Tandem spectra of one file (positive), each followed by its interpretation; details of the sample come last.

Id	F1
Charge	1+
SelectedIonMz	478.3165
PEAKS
75.045 (4)
88.113 (32)
117.055 (7) [C5H9O3+]
117.091 (4) [C6H13O2+]
135.080 (41) [C9H11O+]
209.117 (100) [C12H17O3+]
209.138 (3)
251.164 (22)
$$$$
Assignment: Ion formula probably C27H44NO6+. Likely class: Benzene and substituted derivatives. Confidence 0.81. Retention time: 225 s. Collision energy 30.

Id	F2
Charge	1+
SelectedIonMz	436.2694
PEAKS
117.055 (7) [C5H9O3+]
135.080 (35) [C9H11O+]
209.117 (100) [C12H17O3+]
251.128 (2)
251.164 (4)
$$$$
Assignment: [M+NH4]+ of C24H34O6, probably CC(C)OCC(O)COc1ccc(C(C)(C)c2ccc(OCC(O)CO)cc2)cc1. Confidence 0.78. Retention time: 227 s. Collision energy 30.
Ranked candidates for C24H34O6 [M+NH4]+: CC(C)OCC(O)COc1ccc(C(C)(C)c2ccc(OCC(O)CO)cc2)cc1, p=0.78; none of these, p=0.22

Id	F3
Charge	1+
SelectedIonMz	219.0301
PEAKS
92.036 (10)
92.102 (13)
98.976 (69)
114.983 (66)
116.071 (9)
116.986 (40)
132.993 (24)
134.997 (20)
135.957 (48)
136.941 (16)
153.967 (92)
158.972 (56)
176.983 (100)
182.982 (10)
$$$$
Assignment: Reads as inorganic or metal-containing ion. Confidence 0.80. The spectrum may be mixed. Retention time: 227 s. Collision energy 30.

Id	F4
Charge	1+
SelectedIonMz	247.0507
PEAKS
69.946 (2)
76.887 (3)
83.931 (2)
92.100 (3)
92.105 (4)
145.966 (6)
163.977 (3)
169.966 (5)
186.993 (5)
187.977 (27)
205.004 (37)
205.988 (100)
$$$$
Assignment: Reads as inorganic or metal-containing ion. Confidence 0.80. Retention time: 225 s. Collision energy 30.

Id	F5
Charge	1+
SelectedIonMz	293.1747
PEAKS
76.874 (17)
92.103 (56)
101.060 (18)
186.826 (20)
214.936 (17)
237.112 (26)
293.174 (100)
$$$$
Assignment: Ion formula probably C17H25O4+. A better scan would help confirm this. Retention time: 226 s. Collision energy 30.

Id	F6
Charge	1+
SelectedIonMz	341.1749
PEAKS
51.901 (7)
59.061 (9)
95.086 (12) [C7H11+]
121.064 (10) [C8H9O+]
121.102 (10) [C9H13+]
135.080 (15) [C9H11O+]
173.096 (100) [C12H13O+]
206.975 (11)
282.738 (11)
299.063 (20)
$$$$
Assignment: [M+H]+ of C21H24O4, probably Bisphenol A diglycidyl ether, CC(C)(c1ccc(OCC2CO2)cc1)c1ccc(OCC2CO2)cc1. A better scan would help confirm this. Confidence 0.79. The spectrum may be mixed. Retention time: 225 s. Collision energy 30.
Ranked candidates: Bisphenol A diglycidyl ether, CC(C)(c1ccc(OCC2CO2)cc1)c1ccc(OCC2CO2)cc1 as [M+H]+, p=0.79; Bisphenol A (2,3-dihydroxypropyl) glycidyl ether, CC(C)(c1ccc(OCC(O)CO)cc1)c1ccc(OCC2CO2)cc1 as [M+H-H2O]+, p=0.03; none of these, p=0.18

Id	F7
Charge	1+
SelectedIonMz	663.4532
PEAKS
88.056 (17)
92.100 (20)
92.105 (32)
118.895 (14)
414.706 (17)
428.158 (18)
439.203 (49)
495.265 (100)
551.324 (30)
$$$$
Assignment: Tentatively Tris(2,4-di-tert-butylphenyl)phosphate, CC(C)(C)c1ccc(OP(=O)(Oc2ccc(C(C)(C)C)cc2C(C)(C)C)Oc2ccc(C(C)(C)C)cc2C(C)(C)C)c(C(C)(C)C)c1 (C42H63O4P, [M+H]+). Retention time: 226 s. Collision energy 30.

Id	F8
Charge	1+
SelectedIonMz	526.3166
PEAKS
75.045 (11) [C3H7O2+]
89.060 (12)
91.054 (12) [C7H7+]
92.105 (32)
117.054 (13) [C5H9O3+]
117.091 (13) [C6H13O2+]
135.081 (97) [C9H11O+]
167.083 (10)
209.117 (100)
225.127 (16) [C16H17O+]
251.165 (51) [C15H23O3+]
299.164 (14) [C19H23O3+]
336.112 (9)
399.861 (9)
$$$$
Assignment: C31H44NO6+; most likely C31H40O6 as [M+NH4]+. No structure assigned. Likely class: Benzene and substituted derivatives. Confidence 0.92. Retention time: 225 s. Collision energy 30.
Ranked candidates for C31H40O6 [M+NH4]+: CC(C)OCC(O)COc1ccc(C(C)(C)c2ccc(OCC(O)COCc3ccccc3)cc2)cc1 (in silico), p=0.21; none of these, p=0.79

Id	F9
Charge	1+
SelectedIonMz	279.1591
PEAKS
57.071 (11) [C4H9+]
71.086 (6) [C5H11+]
98.976 (7)
116.986 (4)
149.023 (100) [C8H5O3+]
153.967 (2)
158.972 (3)
167.034 (3)
176.983 (9)
177.043 (4)
$$$$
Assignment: Tentatively MEHP, CCCCC(CC)COC(=O)c1ccccc1C(=O)O (C16H22O4, [M+H]+). Likely class: Benzene and substituted derivatives. Confidence 0.55. Retention time: 223 s. Collision energy 30.
Ranked candidates for C16H22O4 [M+H]+: MEHP, CCCCC(CC)COC(=O)c1ccccc1C(=O)O, p=0.55; Dibutyl phthalate, CCCCOC(=O)c1ccccc1C(=O)OCCCC, p=0.08; Octyl hydrogen phthalate, CCCCCCCCOC(=O)c1ccccc1C(=O)O, p=0.06; Diisobutyl phthalate, CC(C)COC(=O)c1ccccc1C(=O)OCC(C)C, p=0.04; none of these, p=0.27

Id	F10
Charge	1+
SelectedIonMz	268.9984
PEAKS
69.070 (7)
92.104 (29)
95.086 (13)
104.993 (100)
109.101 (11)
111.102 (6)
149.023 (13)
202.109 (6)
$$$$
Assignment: Probably not a sample metabolite as such: salt cluster ion, C6H9O6Na4+. Confidence 0.97. The spectrum may be mixed. Retention time: 224 s. Collision energy 30.

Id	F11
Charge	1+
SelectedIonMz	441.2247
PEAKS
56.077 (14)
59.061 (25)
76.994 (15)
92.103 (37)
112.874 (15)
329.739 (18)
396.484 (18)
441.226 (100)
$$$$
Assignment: The ion is C24H34NaO6+. This ion alone may not settle the call. Much of the strong signal is not assigned to this ion. Retention time: 223 s. Collision energy 30.

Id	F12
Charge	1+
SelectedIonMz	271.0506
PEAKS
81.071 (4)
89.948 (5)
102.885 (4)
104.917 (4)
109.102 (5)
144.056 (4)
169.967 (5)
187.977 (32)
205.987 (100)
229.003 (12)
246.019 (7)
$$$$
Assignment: Reads as inorganic or metal-containing ion. Confidence 0.80. The spectrum may be mixed. Retention time: 222 s. Collision energy 30.

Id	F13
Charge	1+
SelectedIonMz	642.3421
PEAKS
92.103 (88)
135.080 (100) [C9H11O+]
191.106 (87) [C12H15O2+]
298.342 (49)
319.263 (47) [C21H35O2+]
354.169 (50) [C18H26O7+•]
$$$$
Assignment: Ion formula probably C39H48NO7+. Confidence 0.54. Retention time: 226 s. Collision energy 30.
Ranked candidates for C39H44O7 [M+NH4]+: CC(C)(c1ccc(OCC(O)COc2ccc(C(C)(C)c3ccc(OCC4CO4)cc3)cc2)cc1)c1ccc(OCC2CO2)cc1, p=0.16; none of these, p=0.84

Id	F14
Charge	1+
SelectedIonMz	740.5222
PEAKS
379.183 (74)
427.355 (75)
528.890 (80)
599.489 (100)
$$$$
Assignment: The ion is C41H75NO8P+. A better scan would help confirm this. Retention time: 222 s. Collision energy 30.

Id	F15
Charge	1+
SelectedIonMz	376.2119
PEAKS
135.080 (65) [C9H11O+]
161.096 (15) [C11H13O+]
173.096 (7) [C12H13O+]
191.106 (100) [C12H15O2+ (*C(C)(C)c1ccc(OCC2CO2)cc1)]
209.117 (74) [C12H17O3+ (*C(C)(C)c1ccc(OCC(O)CO)cc1)]
$$$$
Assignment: [M+NH4]+ of C21H26O5, probably Bisphenol A (2,3-dihydroxypropyl) glycidyl ether, CC(C)(c1ccc(OCC(O)CO)cc1)c1ccc(OCC2CO2)cc1. Likely class: Benzene and substituted derivatives. Confidence 0.88. Retention time: 226 s. Collision energy 30.
Ranked candidates for C21H26O5 [M+NH4]+: Bisphenol A (2,3-dihydroxypropyl) glycidyl ether, CC(C)(c1ccc(OCC(O)CO)cc1)c1ccc(OCC2CO2)cc1, p=0.88; none of these, p=0.12

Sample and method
Sample origin: Homo sapiens
MS platform: Thermo Q Exactive Orbitrap
Study design: Human CD34+ derived erythroid cells were CRISPR edited to delete GLUT1 (SLC2A1) or given a non-targeting guide, then differentiated into reticulocytes. Metabolomics and lipidomics were run to find metabolic changes from GLUT1 absence.
Method: lipidomics, positive mode
Material: cultured CD34+-derived reticulocytes
Extract: MeOH:MeCN:H2O (5:3:2)
Data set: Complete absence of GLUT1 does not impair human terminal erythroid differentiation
